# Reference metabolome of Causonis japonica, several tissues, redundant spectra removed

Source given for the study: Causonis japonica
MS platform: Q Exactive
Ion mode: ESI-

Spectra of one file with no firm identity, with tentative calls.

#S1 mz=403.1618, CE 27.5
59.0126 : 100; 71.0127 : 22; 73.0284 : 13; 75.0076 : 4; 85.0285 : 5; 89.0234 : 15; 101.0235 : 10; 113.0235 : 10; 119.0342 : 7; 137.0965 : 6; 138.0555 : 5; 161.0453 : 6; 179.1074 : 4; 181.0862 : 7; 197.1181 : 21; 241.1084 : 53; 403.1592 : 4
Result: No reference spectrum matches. Formula candidates: C19H23N4O6- 0.13. Losses from the precursor: C6H10O5 to 241.1084.

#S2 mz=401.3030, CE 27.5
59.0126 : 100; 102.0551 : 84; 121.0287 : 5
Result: Tentative composition C21H41N2O5-.

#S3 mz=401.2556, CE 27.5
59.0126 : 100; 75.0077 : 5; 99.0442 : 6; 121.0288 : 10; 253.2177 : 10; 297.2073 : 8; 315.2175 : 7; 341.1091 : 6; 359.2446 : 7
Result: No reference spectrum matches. Formula candidates: C22H33N4O3- 0.14.

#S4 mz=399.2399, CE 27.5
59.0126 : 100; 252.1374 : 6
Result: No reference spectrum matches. Formula candidates: C22H31N4O3- 0.35.

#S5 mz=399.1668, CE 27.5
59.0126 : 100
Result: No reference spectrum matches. Formula candidates: C20H23N4O5- 0.11.

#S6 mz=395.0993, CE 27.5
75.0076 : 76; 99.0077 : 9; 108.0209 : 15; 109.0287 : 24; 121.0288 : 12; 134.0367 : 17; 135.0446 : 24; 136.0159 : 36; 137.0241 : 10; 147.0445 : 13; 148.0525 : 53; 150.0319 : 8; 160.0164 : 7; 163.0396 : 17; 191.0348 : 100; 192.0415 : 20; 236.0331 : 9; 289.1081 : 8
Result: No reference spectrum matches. Formula candidates: C19H15N4O6- 0.25; C11H19N6O8S- 0.15. Low-mass fragments fit 108.0209 C4H2N3O-.

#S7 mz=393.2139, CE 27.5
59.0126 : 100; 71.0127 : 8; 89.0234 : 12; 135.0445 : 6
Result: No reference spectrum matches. Formula candidates: C19H29N4O5- 0.44.

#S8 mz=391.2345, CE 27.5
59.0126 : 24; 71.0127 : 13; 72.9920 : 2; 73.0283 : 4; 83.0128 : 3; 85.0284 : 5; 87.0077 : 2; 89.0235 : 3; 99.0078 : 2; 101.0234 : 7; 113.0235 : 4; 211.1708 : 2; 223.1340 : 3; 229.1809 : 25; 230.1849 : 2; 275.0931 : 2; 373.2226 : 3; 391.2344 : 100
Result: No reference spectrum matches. Formula candidates: C20H31N4O4- 0.62. The first would be C20H32N4O4 as [M-H]-. Under C20H31N4O4-: peaks explained: 229.1809 C13H25O3-, 223.1340 C13H19O3-, 211.1708 C13H23O2-.

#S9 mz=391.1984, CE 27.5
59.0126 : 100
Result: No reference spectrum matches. Formula candidates: C19H27N4O5- 0.41.

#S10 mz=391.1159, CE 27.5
59.0127 : 100; 71.0126 : 9; 74.0236 : 37; 87.0553 : 23; 122.0603 : 10; 160.0397 : 16; 178.0507 : 10 (C9H8NO3-); 228.1049 : 8; 243.1144 : 9 (C14H15N2O2-); 252.0912 : 14 (C15H12N2O2-•); 259.1459 : 10 (C15H19N2O2-); 267.1145 : 54 (C16H15N2O2-); 285.1250 : 46 (C16H17N2O3-); 311.1039 : 9 (C17H15N2O4-); 329.1146 : 38 (C17H17N2O5-); 347.1257 : 12 (C17H19N2O6-); 373.1044 : 18 (C18H17N2O7-); 391.1188 : 21 (precursor)
Result: Likely formula C18H20N2O8 ([M-H]-, ion C18H19N2O8-). (p = 0.94)

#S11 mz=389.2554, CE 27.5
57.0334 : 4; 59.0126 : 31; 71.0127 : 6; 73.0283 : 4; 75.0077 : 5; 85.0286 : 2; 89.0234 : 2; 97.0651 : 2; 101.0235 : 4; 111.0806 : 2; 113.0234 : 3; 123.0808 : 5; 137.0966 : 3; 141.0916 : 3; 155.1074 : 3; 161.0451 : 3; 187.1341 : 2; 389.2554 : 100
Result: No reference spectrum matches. Formula candidates: C21H33N4O3- 0.84. The first would be C21H34N4O3 as [M-H]-. Under C21H33N4O3-: fragment formulas: 187.1341 C10H19O3-, 155.1074 C9H15O2-, 141.0916 C8H13O2-, 137.0966 C9H13O-.

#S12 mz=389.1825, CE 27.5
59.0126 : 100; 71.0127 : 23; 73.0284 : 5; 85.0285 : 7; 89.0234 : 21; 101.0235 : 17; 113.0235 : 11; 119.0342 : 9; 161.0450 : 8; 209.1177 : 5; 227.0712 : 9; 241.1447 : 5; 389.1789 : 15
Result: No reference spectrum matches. Formula candidates: C19H25N4O5- 0.15.

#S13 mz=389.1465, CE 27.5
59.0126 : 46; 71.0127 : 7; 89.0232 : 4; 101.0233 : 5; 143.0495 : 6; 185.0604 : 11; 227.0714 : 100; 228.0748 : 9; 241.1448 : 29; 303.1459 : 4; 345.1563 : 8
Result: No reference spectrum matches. Formula candidates: C18H21N4O6- 0.54. The first would be C18H22N4O6 as [M-H]-. Under C18H21N4O6-: fragment formulas: 345.1563 C17H21N4O4-, 303.1459 C15H19N4O3-, 227.0714 C14H11O3-, 185.0604 C12H9O2-.

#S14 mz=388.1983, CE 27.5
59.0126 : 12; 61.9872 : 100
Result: Tentative composition C18H30NO8-.

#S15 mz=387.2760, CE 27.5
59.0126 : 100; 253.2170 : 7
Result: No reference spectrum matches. Formula candidates: C22H35N4O2- 0.38.

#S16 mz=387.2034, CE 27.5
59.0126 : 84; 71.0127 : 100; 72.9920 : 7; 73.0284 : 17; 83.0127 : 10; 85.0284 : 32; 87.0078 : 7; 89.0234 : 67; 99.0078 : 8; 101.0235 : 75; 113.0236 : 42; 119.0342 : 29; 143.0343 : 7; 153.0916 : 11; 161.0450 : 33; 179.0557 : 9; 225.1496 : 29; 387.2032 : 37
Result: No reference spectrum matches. Formula candidates: C20H27N4O4- 0.50.

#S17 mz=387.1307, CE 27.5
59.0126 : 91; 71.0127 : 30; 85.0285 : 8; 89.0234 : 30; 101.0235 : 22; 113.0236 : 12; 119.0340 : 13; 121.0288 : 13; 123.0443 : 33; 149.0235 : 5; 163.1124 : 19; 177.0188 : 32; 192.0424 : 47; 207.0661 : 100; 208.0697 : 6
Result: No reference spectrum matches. Formula candidates: C18H19N4O6- 0.40.

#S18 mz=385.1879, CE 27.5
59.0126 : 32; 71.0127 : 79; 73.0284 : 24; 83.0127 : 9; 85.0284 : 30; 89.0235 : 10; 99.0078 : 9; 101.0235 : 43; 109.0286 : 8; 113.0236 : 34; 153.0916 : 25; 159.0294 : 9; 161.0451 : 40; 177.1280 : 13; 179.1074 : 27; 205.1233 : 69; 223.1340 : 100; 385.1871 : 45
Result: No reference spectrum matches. Formula candidates: C20H25N4O4- 0.72. The first would be C20H26N4O4 as [M-H]-. Under C20H25N4O4-: peaks explained: 223.1340 C13H19O3-, 205.1233 C13H17O2-, 179.1074 C11H15O2-, 153.0916 C9H13O2-.

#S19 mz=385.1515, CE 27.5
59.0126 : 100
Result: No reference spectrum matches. Formula candidates: C19H21N4O5- 0.52. The first would be C19H22N4O5 as [M-H]-.

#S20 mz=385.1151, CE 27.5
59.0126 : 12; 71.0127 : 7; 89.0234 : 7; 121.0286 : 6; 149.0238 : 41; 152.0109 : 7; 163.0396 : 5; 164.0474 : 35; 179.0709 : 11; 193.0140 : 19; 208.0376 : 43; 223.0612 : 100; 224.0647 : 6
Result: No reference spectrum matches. Formula candidates: C18H17N4O6- 0.40.

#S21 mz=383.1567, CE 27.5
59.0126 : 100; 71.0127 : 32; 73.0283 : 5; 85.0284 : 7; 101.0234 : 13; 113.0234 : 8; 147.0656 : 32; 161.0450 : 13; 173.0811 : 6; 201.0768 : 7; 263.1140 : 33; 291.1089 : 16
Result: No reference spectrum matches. Formula candidates: C16H23N4O7- 0.14.

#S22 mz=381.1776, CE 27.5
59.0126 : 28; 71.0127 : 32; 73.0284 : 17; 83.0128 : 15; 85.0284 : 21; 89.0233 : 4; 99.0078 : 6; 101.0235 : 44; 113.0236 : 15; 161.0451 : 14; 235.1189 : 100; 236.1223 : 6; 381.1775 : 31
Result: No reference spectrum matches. Formula candidates: C17H25N4O6- 0.22.

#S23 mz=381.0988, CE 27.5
59.0126 : 3; 65.0020 : 4; 107.0129 : 7; 125.0236 : 9; 151.0030 : 20; 161.0237 : 5; 172.0524 : 4 (C11H8O2-•); 201.0918 : 4 (C13H13O2-); 224.0479 : 4 (C14H8O3-•); 229.0870 : 8 (C14H13O3-); 255.0301 : 10; 255.0664 : 3 (C15H11O4-); 283.0261 : 4; 309.0410 : 11 (C17H9O6-); 323.0560 : 6 (C18H11O6-); 334.0490 : 3 (C19H10O6-•); 337.0723 : 17 (C19H13O6-); 381.0986 : 100 (precursor)
Result: The ion is C21H17O7-. (p = 1.00)

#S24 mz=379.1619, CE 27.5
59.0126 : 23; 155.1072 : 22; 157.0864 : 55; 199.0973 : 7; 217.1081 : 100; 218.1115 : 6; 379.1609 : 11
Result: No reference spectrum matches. Formula candidates: C17H23N4O6- 0.32.

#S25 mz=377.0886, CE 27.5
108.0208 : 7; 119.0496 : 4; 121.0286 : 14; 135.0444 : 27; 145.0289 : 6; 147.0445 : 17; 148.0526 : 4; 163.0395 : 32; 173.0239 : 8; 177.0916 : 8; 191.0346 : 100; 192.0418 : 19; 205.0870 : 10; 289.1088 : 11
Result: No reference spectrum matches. Formula candidates: C11H17N6O7S- 0.20. Low-mass fragments fit 108.0208 C4H2N3O-.
